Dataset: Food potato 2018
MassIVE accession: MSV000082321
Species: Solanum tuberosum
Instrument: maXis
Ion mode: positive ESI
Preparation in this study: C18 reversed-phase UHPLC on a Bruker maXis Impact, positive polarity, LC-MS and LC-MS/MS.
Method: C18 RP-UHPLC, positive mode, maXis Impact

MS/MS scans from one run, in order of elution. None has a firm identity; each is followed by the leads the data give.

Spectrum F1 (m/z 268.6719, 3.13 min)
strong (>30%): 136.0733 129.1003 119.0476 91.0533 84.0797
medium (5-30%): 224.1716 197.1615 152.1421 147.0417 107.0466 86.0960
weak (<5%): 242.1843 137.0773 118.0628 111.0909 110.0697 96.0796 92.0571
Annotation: No confident match or formula.

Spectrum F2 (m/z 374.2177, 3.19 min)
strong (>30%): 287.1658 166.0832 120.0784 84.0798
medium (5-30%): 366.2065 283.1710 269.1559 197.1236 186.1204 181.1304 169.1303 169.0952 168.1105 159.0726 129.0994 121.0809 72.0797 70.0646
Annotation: Fragments with one fitting formula: 84.0798 C5H10N+, 72.0797 C4H10N+, 70.0646 C4H8N+.

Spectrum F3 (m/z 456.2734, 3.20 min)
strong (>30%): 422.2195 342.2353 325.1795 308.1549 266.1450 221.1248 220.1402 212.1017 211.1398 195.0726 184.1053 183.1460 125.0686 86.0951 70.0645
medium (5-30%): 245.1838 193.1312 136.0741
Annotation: Fragments with one fitting formula: 86.0951 C5H12N+, 70.0645 C4H8N+.

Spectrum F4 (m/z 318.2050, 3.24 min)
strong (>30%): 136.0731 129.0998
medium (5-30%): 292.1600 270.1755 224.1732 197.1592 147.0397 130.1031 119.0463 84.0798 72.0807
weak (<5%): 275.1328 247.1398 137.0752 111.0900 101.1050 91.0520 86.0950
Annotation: Tentative composition C19H28NO3+. The call may need more than this one scan. Some main peaks are unassigned, so the spectrum may be mixed.

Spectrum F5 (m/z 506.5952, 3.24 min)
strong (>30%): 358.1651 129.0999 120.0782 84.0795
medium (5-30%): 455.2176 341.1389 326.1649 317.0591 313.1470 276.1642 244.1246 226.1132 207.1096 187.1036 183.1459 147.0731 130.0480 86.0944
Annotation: Fragments with one fitting formula: 84.0795 C5H10N+.

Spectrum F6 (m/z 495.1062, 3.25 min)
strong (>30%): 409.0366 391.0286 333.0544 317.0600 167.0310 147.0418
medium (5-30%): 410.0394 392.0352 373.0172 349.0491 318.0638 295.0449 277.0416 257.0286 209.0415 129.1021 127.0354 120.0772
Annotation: Losses from the precursor: C6H10O4 to 349.0491, C6H10O5 to 333.0544.

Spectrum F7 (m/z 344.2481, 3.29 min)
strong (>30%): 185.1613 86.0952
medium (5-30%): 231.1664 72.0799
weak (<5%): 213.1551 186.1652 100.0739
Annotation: Fragments with one fitting formula: 86.0952 C5H12N+, 72.0799 C4H10N+.

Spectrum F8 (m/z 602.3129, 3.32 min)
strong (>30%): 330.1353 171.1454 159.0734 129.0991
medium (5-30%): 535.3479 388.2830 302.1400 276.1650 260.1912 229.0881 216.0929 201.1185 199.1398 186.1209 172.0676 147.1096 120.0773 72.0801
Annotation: Fragments with one fitting formula: 72.0801 C4H10N+.

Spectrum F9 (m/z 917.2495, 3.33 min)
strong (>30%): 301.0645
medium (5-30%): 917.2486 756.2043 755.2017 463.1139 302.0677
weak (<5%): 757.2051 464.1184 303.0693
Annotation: Tentative composition C46H45O20+.

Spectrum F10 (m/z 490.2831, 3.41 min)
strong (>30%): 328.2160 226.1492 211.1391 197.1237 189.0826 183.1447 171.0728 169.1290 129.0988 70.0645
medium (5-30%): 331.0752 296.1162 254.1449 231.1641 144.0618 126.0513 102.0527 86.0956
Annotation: Fragments with one fitting formula: 86.0956 C5H12N+, 70.0645 C4H8N+.

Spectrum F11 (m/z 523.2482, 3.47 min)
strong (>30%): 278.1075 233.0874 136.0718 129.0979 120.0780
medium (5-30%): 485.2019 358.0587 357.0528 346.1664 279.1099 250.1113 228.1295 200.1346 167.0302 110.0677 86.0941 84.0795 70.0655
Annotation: Fragments with one fitting formula: 84.0795 C5H10N+, 70.0655 C4H8N+.

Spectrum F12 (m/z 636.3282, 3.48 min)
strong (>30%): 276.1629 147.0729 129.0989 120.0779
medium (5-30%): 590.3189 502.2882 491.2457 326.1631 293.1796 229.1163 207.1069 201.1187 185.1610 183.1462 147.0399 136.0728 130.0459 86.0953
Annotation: Losses from the precursor: CH2O2 to 590.3189. Fragments with one fitting formula: 86.0953 C5H12N+.

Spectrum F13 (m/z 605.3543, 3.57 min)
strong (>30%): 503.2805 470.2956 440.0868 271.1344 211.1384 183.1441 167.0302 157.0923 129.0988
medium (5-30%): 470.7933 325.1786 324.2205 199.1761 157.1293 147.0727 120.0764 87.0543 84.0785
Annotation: Fragments with one fitting formula: 87.0543 C3H7N2O+.

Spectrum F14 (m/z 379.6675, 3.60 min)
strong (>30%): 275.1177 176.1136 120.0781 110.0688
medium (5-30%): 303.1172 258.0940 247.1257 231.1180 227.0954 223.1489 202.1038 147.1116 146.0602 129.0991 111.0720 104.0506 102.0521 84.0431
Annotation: Fragments with one fitting formula: 147.1116 C6H15N2O2+.

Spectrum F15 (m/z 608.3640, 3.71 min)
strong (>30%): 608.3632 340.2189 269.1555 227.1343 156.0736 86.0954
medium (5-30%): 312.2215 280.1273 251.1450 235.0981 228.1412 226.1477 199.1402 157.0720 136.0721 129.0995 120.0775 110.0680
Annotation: Fragments with one fitting formula: 86.0954 C5H12N+.

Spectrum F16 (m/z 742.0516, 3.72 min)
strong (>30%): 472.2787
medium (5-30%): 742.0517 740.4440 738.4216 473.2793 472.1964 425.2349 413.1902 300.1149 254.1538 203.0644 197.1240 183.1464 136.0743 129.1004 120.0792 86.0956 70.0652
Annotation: Fragments with one fitting formula: 86.0956 C5H12N+, 70.0652 C4H8N+.

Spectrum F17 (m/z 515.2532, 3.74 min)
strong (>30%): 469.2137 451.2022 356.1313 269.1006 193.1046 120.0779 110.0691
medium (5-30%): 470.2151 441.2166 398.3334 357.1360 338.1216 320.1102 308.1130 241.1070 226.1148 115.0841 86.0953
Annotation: Fragments with one fitting formula: 86.0953 C5H12N+.

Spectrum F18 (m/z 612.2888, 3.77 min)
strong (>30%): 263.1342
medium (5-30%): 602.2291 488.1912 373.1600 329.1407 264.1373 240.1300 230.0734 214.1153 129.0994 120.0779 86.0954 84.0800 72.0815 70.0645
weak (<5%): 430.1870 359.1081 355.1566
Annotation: Fragments with one fitting formula: 86.0954 C5H12N+, 84.0800 C5H10N+, 72.0815 C4H10N+, 70.0645 C4H8N+.

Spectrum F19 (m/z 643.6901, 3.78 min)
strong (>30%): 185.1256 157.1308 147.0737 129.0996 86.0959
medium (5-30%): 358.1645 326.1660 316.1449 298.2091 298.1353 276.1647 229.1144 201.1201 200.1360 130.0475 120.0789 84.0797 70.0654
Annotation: Fragments with one fitting formula: 86.0959 C5H12N+, 84.0797 C5H10N+, 70.0654 C4H8N+.

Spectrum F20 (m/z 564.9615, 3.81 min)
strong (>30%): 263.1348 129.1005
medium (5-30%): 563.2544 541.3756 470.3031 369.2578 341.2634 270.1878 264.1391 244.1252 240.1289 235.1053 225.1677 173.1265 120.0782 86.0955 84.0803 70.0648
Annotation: Fragments with one fitting formula: 86.0955 C5H12N+, 84.0803 C5H10N+, 70.0648 C4H8N+.

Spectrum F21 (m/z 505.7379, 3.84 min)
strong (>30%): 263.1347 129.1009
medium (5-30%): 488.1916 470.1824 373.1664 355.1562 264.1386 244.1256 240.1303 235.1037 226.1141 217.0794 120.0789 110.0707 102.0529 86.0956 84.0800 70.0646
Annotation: Fragments with one fitting formula: 86.0956 C5H12N+, 84.0800 C5H10N+, 70.0646 C4H8N+.

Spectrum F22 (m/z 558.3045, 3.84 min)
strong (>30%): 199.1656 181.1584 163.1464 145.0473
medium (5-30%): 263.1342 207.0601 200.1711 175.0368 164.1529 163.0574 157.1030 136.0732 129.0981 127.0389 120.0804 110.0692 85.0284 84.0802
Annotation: Fragments with one fitting formula: 120.0804 C8H10N+, 85.0284 C4H5O2+, 84.0802 C5H10N+.

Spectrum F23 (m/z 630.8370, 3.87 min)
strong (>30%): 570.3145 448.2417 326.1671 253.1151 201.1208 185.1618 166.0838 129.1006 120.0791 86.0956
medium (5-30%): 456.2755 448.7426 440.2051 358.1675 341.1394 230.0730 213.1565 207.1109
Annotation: Fragments with one fitting formula: 86.0956 C5H12N+.

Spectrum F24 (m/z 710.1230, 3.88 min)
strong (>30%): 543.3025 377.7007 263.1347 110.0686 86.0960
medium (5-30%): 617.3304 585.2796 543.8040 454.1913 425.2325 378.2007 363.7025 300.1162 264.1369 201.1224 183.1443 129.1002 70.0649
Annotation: Fragments with one fitting formula: 86.0960 C5H12N+, 70.0649 C4H8N+.

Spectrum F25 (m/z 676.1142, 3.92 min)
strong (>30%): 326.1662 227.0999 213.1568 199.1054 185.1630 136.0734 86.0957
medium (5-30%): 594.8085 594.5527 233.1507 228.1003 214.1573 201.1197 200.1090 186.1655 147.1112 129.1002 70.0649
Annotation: Fragments with one fitting formula: 86.0957 C5H12N+, 70.0649 C4H8N+.
